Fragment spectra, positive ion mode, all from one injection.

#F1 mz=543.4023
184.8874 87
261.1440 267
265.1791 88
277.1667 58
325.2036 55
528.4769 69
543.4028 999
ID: Best ion formula, uncertain: C32H56NaO5+. This ion alone may not settle the call. It comes off at 580 s.

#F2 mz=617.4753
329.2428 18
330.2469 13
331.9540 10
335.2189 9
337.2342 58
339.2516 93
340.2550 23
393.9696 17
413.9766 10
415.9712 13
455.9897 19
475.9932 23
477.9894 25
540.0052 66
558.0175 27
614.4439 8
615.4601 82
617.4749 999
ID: Best ion formula, uncertain: C36H66NaO6+. This scan alone may not settle the call. It comes off at 573 s.

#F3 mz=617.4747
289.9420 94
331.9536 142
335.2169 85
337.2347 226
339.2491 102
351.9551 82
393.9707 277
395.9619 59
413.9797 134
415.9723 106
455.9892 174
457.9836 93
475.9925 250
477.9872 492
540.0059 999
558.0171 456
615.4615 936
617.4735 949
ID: Best ion formula, uncertain: C36H66NaO6+. This scan alone may not settle the call. Some main peaks are unassigned, so the spectrum may be mixed. It comes off at 566 s.

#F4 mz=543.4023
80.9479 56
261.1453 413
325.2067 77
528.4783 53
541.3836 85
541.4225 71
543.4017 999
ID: Best ion formula, uncertain: C32H56NaO5+. This ion alone may not settle the call. It comes off at 578 s.

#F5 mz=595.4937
83.0861 291 C6H11+
95.0866 607 C7H11+
97.1008 434 C7H13+
105.0704 282 C8H9+
109.1019 419 C8H13+
121.1020 264 C9H13+
123.1167 366 C9H15+
139.1117 860 C9H15O+
169.1240 252
175.1480 255 C13H19+
185.1178 285 C10H17O3+
279.2311 463
391.3575 999 C26H47O2+
405.3705 334
435.3449 421
559.4708 761
560.4778 432
577.4830 270 C36H65O5+
ID: C36H67O6+; most likely C36H66O6 as [M+H]+. No structure assigned. Estimated probability 0.77. It comes off at 574 s.

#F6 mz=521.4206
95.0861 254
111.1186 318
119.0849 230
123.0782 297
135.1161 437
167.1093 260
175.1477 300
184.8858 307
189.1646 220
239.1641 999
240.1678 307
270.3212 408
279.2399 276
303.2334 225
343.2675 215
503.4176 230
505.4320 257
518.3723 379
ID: Best ion formula, uncertain: C32H57O5+. Some main peaks are unassigned, so the spectrum may be mixed. It comes off at 579 s.

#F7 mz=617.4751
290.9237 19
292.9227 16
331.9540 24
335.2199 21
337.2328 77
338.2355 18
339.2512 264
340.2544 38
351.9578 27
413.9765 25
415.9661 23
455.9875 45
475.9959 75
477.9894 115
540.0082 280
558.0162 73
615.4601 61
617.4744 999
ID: Best ion formula, uncertain: C36H66NaO6+. This scan alone may not settle the call. It comes off at 574 s.

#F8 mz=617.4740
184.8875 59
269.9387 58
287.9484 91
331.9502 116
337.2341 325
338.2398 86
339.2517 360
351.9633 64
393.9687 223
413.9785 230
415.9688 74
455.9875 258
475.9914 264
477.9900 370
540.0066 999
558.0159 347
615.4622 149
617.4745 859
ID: Best ion formula, uncertain: C36H66NaO6+. This scan alone may not settle the call. Some main peaks are unassigned, so the spectrum may be mixed. It comes off at 585 s.

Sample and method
Organism: Homo sapiens
MS platform: maXis
Preparation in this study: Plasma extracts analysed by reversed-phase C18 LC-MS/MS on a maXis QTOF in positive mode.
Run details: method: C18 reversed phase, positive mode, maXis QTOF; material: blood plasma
Dataset: ONR - Human-Plasma - QTOF
MassIVE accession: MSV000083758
